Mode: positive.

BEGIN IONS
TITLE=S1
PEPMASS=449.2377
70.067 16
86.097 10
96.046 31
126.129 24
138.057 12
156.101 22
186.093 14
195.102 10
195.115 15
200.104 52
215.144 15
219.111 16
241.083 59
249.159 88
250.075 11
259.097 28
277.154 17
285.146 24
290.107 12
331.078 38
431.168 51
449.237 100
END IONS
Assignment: Small ions: 96.046 C5H6NO+, 86.097 C5H12N+. Observed at 401 s.

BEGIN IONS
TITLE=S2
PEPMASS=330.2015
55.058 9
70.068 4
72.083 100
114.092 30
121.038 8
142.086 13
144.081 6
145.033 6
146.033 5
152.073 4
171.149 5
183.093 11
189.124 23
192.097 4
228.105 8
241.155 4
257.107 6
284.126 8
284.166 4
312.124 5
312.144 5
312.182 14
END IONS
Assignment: C15H28N3O5+; most likely C15H27N3O5 as [M+H]+. No structure assigned. Observed at 402 s.

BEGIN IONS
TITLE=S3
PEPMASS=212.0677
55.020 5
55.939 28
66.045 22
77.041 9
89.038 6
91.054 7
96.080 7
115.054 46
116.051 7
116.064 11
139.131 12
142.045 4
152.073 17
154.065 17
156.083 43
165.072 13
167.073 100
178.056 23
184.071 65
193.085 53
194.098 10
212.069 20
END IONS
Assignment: Small ions: 115.054 C9H7+, 91.054 C7H7+, 89.038 C7H5+. Observed at 404 s.

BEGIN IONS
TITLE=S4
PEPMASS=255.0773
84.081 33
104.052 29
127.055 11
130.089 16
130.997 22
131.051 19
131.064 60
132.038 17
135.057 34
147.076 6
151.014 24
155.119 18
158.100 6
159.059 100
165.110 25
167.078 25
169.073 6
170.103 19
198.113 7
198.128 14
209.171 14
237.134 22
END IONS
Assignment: Small ions: 127.055 C10H7+. Observed at 404 s.

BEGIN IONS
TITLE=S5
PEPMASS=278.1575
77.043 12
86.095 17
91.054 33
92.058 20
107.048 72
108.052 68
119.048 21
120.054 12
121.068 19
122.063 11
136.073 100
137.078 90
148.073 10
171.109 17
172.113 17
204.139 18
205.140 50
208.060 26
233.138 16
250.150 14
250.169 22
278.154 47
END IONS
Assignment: Composition C15H21N2O3+; not identified further. What was isolated is the M+1 isotope of that ion. Observed at 405 s.

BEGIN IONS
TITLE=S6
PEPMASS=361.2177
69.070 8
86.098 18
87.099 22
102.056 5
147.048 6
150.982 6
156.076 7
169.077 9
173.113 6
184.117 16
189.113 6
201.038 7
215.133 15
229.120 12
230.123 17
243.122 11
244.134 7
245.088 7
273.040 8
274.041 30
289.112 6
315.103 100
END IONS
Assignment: Ion formula probably C16H30N3O6+. What was isolated is the M+1 isotope of that ion. Observed at 405 s.

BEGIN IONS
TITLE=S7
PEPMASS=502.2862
72.083 12
86.099 31
129.102 28 C6H13N2O+
130.083 7
143.075 6
143.120 6
157.092 14
158.092 14 C6H12N3O2+
159.101 6 C8H15O3+
185.161 31
219.111 14
225.163 19 C17H21+
231.100 10
232.111 20 C17H14N+
233.113 37 C9H17N2O5+
251.036 10
270.181 100 C13H24N3O3+
279.037 8
346.211 12
369.235 23 C14H33N4O7+
369.261 36 C16H37N2O7+
410.122 10
END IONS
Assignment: Ion formula probably C22H40N5O8+. Observed at 407 s.

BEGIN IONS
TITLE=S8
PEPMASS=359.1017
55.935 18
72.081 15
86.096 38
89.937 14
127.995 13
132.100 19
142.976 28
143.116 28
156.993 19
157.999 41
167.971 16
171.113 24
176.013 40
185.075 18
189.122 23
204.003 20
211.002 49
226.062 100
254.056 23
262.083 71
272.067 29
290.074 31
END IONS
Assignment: Reads as iron adduct ion (FeC14H25NO6+). Observed at 410 s.

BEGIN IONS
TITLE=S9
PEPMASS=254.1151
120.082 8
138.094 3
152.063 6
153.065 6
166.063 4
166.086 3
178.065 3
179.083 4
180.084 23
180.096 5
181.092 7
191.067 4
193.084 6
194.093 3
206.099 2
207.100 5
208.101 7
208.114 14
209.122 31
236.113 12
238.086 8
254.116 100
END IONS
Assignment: Losses from the precursor: C2H5NO2 to 179.083. Small ions: 120.082 C8H10N+. Often a marker: 120.082 (phenylalanine immonium); isomers are possible. Observed at 411 s.

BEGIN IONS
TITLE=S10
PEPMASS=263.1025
56.969 9
70.067 33
77.043 14
84.965 6
91.055 7 C7H7+
93.069 9 C7H9+
103.055 25 C8H7+
115.056 12
116.069 30
116.992 12 C2HN2O4+
117.059 10
120.081 100 C8H10N+
130.065 25 C9H8N+
131.001 16
131.072 11 C6H11O3+
132.083 53
144.084 7
148.924 7
153.022 9
160.074 38
178.086 15 C10H12NO2+ loss of C3H3NO2
217.100 36
END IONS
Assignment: C13H15N2O4+; most likely C13H14N2O4 as [M+H]+. No structure assigned. Observed at 411 s.

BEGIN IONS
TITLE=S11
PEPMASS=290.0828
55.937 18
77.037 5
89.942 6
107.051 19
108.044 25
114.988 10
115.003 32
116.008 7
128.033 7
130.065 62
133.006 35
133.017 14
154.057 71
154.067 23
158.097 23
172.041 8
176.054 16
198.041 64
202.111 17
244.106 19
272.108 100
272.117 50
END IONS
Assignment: Small ions: 130.065 C9H8N+, 115.003 C4H3O4+. Often a marker: 130.065 (indole methylene); isomers are possible. Observed at 411 s.

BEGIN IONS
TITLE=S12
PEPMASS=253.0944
56.967 46
66.982 8
71.955 11
72.958 11
77.042 12
96.007 19 C4H2NO2+
107.011 14 C4H4NaO2+
124.077 20 C7H10NO+
148.917 8
149.096 8 C10H13O+
151.050 16 C7H7N2O2+
153.022 100
164.070 13 C9H10NO2+ loss of C4H4NNa
164.901 13
166.086 17 C9H12NO2+ loss of C4H2NNa
167.067 21
171.031 50
179.072 31
192.046 14
206.084 9
207.090 14 C12H12N2Na+ loss of CH2O2
253.095 68 C13H14N2NaO2+ (precursor)
END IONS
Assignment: [M+Na]+ of C13H14N2O2; best candidate, uncertain: Tetrahydroharman-3-carboxylic acid, CC1NC(C(=O)O)Cc2c1[nH]c1ccccc21. Class: Harmala alkaloids. Another ion of the same compound would help confirm this. Observed at 412 s.

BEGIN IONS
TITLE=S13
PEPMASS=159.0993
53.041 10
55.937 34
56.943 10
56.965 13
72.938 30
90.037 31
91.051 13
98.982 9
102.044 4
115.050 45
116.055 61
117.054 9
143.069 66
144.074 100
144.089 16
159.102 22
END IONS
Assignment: Small ions: 117.054 C5H9O3+, 115.050 C4H7N2O2+. Observed at 413 s.

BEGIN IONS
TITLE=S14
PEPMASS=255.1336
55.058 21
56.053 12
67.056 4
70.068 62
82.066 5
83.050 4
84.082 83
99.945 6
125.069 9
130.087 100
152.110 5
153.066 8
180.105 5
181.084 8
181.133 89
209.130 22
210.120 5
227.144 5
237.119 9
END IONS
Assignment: Losses from the precursor: CH2O2 to 209.130, C2H2O3 to 181.133. Observed at 413 s.

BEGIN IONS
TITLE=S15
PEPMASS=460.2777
86.095 33
86.101 47
130.050 53 C5H8NO3+
147.079 78 C8H9N3+•
152.076 82
173.125 37
173.137 40
201.119 29
216.104 30 C13H14NO2+
242.160 40 C10H20N5O2+
260.154 66
260.173 66
296.096 26
310.113 36
311.164 27 C18H21N3O2+•
314.201 100 C19H26N2O2+•
344.133 29 C13H20N4O7+•
347.195 29
355.256 29 C14H35N4O6+
415.273 42
442.172 32
443.172 32
END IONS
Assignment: Ion formula probably C20H38N5O7+. The call may need more than this one scan. Observed at 415 s.

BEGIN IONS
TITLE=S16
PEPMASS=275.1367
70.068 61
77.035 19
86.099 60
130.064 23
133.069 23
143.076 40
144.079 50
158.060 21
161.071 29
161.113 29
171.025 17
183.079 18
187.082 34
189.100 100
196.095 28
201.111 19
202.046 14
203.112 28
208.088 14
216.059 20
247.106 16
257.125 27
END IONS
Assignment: Losses from the precursor: C2H4 to 247.106. Observed at 419 s.

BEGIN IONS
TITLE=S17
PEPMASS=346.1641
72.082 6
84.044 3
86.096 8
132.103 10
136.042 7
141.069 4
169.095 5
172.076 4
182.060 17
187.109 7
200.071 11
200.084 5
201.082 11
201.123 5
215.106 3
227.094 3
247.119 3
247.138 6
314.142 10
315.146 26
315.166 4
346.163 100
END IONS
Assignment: Small ions: 86.096 C5H12N+. Often a marker: 86.096 (leucine or isoleucine immonium); isomers are possible. Observed at 420 s.

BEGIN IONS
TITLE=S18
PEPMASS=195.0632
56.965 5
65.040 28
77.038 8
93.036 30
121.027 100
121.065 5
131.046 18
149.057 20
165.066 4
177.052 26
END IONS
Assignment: Losses from the precursor: H2O to 177.052. Candidate ion formulas, none certain: C8H10F3O2+ (score 0.26, explains 57%). Observed at 420 s.

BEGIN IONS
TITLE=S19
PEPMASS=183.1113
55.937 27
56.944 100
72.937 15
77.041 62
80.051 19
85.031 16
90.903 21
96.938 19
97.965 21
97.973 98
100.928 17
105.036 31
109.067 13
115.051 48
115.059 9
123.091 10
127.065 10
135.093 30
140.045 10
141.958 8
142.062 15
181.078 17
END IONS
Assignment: Composition C9H15N2O2+; not identified further. Possibly formed in the source. Much of the strong signal is not assigned to this ion. Observed at 421 s.

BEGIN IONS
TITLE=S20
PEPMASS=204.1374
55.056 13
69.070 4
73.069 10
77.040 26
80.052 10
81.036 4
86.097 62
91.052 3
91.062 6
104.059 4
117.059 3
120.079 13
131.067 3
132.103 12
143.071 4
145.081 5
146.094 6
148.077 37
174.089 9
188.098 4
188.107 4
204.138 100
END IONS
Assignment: Small ions: 86.097 C5H12N+, 69.070 C5H9+. Often a marker: 86.097 (leucine or isoleucine immonium); isomers are possible. Observed at 423 s.

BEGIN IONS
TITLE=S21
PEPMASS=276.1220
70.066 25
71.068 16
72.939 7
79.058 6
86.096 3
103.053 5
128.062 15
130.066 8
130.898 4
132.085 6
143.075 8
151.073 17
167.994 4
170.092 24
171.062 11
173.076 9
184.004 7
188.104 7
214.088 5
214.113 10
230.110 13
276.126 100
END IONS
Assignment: Small ions: 86.096 C5H12N+, 70.066 C4H8N+. Often a marker: 70.066 (proline immonium); isomers are possible. Observed at 426 s.

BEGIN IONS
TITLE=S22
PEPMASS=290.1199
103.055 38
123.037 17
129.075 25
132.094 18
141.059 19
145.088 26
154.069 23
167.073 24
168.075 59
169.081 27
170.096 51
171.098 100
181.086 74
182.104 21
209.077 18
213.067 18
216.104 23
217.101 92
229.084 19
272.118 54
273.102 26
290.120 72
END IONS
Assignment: Ion formula probably C15H17N2O4+. What was isolated is the M+1 isotope of that ion. Observed at 426 s.

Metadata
Source given for the study: vinegar
Mass spectrometer: Agilent 5977B,  TripleTOF5600
Material: commercial vinegar
Title: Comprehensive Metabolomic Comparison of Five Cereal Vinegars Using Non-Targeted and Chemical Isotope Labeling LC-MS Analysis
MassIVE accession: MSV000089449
